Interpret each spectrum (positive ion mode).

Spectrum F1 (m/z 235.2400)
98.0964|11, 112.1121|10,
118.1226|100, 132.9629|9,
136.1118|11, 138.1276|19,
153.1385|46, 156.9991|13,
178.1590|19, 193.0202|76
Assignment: Possibly a dimer of the ion at 118.1226. Retention 79.6 min.

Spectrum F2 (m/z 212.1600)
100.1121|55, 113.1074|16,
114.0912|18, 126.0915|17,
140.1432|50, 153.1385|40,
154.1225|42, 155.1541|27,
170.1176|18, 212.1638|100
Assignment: No annotation. Retention 79.9 min.

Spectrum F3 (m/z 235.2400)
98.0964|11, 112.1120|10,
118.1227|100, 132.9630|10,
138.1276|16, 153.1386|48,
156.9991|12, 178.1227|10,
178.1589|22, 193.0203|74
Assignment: Possibly a dimer of the ion at 118.1227. Small ions: 118.1227 C6H16NO+. Retention 78.4 min.

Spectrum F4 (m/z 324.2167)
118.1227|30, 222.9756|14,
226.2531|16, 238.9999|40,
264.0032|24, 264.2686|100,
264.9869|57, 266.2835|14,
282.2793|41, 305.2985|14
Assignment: Small ions: 118.1227 C6H16NO+. Retention 79.4 min.

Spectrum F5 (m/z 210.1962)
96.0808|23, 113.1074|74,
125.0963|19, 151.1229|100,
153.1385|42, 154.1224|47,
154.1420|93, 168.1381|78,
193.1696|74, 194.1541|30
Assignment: C12H24N3+; most likely C12H23N3 as [M+H]+. No structure assigned. This scan alone may not settle the call. (p = 0.79). Retention 78.5 min.
Fragment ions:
  193.1696 C12H21N2+
  153.1385 C9H17N2+
  151.1229 C9H15N2+
  113.1074 C6H13N2+
  96.0808 C6H10N+

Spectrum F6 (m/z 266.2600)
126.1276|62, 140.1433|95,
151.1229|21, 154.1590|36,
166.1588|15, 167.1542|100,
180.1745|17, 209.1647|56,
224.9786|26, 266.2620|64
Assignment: Small ions: 167.1542 C10H19N2+, 166.1588 C11H20N+, 154.1590 C10H20N+, 151.1229 C9H15N2+, 140.1433 C9H18N+, 126.1276 C8H16N+. Retention 79.9 min.

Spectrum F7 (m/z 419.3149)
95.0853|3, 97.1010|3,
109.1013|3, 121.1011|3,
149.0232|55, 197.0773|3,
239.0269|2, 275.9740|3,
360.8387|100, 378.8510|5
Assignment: C26H43O4+; most likely C26H42O4 as [M+H]+. No structure assigned. Much of the strong signal is not assigned to this ion. Retention 79.5 min.

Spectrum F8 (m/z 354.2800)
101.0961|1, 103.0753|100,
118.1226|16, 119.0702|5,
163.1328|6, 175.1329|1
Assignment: Small ions: 163.1328 C8H19O3+, 119.0702 C5H11O3+, 118.1226 C6H16NO+. Retention 80.1 min.

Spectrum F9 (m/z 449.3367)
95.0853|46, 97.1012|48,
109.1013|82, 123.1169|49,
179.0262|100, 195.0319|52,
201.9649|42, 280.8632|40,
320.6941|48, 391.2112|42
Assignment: Best ion formula, uncertain: C26H45N2O4+. This scan alone may not settle the call. Retention 79.9 min.

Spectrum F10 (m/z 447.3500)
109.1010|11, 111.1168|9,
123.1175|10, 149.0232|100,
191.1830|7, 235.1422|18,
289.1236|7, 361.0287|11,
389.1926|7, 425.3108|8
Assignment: Tentative formulas, best first: C25H51O4S+ (46% of fragment height). Small ions: 123.1175 C9H15+, 111.1168 C8H15+, 109.1010 C8H13+. Retention 79.0 min.

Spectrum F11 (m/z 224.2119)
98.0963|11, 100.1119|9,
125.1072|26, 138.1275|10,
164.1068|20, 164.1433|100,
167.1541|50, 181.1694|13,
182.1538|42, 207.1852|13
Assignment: C13H26N3+; most likely C13H25N3 as [M+H]+. No structure assigned. (p = 0.87). Retention 78.8 min.
Chance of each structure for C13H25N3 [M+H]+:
  CC(C)C1N2CC3(C)CN1CC(C)(C2)C3N, p=0.11
  none of these, p=0.89
Fragment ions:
  207.1852 C13H23N2+
  181.1694 C11H21N2+
  167.1541 C10H19N2+
  164.1433 C11H18N+
  138.1275 C9H16N+
  125.1072 C7H13N2+
  100.1119 C6H14N+
  98.0963 C6H12N+

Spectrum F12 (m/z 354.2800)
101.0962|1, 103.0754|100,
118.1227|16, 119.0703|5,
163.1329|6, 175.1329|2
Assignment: Small ions: 163.1329 C8H19O3+, 119.0703 C5H11O3+, 118.1227 C6H16NO+. Retention 79.1 min.

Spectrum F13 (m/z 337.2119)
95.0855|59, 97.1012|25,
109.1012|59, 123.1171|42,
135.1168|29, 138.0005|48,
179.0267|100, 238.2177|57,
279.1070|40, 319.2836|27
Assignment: Small ions: 135.1168 C10H15+, 123.1171 C9H15+, 109.1012 C8H13+, 97.1012 C7H13+, 95.0855 C7H11+. Retention 79.8 min.

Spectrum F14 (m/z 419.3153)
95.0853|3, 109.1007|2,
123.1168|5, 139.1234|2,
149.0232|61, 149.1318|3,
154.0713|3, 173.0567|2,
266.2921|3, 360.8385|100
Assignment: C26H43O4+; most likely C26H42O4 as [M+H]+. No structure assigned. Retention 78.4 min.

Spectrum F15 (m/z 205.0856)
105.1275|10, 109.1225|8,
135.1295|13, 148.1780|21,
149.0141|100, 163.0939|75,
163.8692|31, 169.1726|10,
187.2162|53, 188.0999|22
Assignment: Best ion formula, uncertain: C12H13O3+. This scan alone may not settle the call. Much of the strong signal is not assigned to this ion. Retention 78.2 min.

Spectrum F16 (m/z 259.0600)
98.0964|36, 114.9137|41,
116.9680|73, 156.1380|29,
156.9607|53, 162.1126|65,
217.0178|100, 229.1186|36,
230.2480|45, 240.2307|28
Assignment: Small ions: 98.0964 C6H12N+. Retention 78.7 min.

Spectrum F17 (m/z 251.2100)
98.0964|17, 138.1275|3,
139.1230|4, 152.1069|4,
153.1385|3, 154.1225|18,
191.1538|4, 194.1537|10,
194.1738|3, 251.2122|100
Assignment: Tentative formulas, best first: C15H27N2O+ (88% of fragment height). The first would be C15H26N2O as [M+H]+. Under C15H27N2O+: fragments: 194.1537 C12H20NO+, 191.1538 C12H19N2+, 154.1225 C9H16NO+, 153.1385 C9H17N2+, 152.1069 C9H14NO+, 139.1230 C8H15N2+, 138.1275 C9H16N+, 98.0964 C6H12N+. Retention 78.3 min.

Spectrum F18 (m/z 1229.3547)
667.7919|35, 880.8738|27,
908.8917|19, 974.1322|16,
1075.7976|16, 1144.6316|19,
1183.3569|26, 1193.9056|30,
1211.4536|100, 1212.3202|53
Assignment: Losses from the precursor: CH2O2 to 1183.3569. Retention 78.5 min.

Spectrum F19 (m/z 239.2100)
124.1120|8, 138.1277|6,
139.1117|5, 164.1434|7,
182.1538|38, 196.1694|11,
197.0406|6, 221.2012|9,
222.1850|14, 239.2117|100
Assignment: C14H27N2O+; most likely C14H26N2O as [M+H]+. No structure assigned. (p = 0.71). Retention 78.2 min.
Fragment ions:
  239.2117 C14H27N2O+ precursor
  222.1850 C14H24NO+
  221.2012 C14H25N2+
  196.1694 C12H22NO+
  182.1538 C11H20NO+
  164.1434 C11H18N+
  139.1117 C9H15O+
  138.1277 C9H16N+
  124.1120 C8H14N+

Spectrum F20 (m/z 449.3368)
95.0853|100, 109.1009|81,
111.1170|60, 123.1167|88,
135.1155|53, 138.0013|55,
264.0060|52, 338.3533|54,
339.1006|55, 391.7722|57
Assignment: Best ion formula, uncertain: C26H45N2O4+. Retention 78.8 min.

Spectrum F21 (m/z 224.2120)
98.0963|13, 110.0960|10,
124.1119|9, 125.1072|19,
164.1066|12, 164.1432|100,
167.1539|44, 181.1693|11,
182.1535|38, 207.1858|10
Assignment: C13H26N3+; most likely C13H25N3 as [M+H]+. No structure assigned. (p = 0.87). Retention 80.0 min.
Chance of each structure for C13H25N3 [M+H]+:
  CC(C)C1N2CC3(C)CN1CC(C)(C2)C3N, p=0.11
  none of these, p=0.89
Fragment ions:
  207.1858 C13H23N2+
  181.1693 C11H21N2+
  167.1539 C10H19N2+
  164.1432 C11H18N+
  125.1072 C7H13N2+
  124.1119 C8H14N+
  110.0960 C7H12N+
  98.0963 C6H12N+

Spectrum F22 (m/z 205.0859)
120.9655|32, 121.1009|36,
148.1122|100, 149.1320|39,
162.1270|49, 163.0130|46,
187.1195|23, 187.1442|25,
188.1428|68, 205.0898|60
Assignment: Unassigned. Retention 79.3 min.

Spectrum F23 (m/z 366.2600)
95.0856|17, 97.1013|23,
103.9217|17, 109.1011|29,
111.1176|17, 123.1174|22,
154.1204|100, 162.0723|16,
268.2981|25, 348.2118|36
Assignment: Small ions: 123.1174 C9H15+, 111.1176 C8H15+, 109.1011 C8H13+, 97.1013 C7H13+, 95.0856 C7H11+. Retention 79.1 min.

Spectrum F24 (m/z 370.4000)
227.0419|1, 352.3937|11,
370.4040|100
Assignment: Best ion formula, uncertain: C24H52NO+. (p = 0.78). Retention 79.2 min.
Fragment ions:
  370.4040 C24H52NO+ precursor
  352.3937 C24H50N+

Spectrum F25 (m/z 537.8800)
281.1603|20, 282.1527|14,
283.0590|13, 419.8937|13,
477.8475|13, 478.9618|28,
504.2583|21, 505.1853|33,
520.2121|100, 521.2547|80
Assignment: Reads as inorganic or metal-containing ion. This scan alone may not settle the call. (p = 0.78). Retention 79.3 min.

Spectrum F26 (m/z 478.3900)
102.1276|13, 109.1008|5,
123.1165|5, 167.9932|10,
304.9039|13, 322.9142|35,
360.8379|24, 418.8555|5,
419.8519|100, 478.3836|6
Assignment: Small ions: 123.1165 C9H15+, 109.1008 C8H13+, 102.1276 C6H16N+. Retention 78.8 min.

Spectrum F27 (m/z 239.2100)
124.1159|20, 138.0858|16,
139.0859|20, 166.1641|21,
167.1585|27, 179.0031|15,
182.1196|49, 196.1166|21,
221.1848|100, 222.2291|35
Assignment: Composition C14H27N2O+; not identified further. This scan alone may not settle the call. Much of the strong signal is not assigned to this ion. Retention 79.3 min.

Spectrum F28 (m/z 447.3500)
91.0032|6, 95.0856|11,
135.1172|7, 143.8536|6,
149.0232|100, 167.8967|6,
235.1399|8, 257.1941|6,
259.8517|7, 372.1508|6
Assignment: Tentative formulas, best first: C25H51O4S+ (40% of fragment height). Small ions: 135.1172 C10H15+, 95.0856 C7H11+. Retention 80.0 min.

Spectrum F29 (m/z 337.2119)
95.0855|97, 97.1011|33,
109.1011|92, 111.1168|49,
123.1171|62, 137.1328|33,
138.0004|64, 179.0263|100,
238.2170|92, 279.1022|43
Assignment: Small ions: 137.1328 C10H17+, 123.1171 C9H15+, 111.1168 C8H15+, 109.1011 C8H13+, 97.1011 C7H13+, 95.0855 C7H11+. Retention 78.7 min.

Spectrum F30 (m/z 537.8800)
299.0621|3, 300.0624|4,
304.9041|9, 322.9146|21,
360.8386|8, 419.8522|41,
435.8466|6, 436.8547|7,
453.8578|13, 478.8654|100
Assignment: Reads as inorganic or metal-containing ion. (p = 0.80). Retention 78.3 min.

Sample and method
Sample origin: Homo sapiens
Mass spectrometer: LTQ Orbitrap Velos
Study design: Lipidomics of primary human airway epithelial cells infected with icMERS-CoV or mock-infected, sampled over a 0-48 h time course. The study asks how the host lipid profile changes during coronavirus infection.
Material: primary human airway epithelial cells
Treatment: mock infection
Time: 36 h
Method: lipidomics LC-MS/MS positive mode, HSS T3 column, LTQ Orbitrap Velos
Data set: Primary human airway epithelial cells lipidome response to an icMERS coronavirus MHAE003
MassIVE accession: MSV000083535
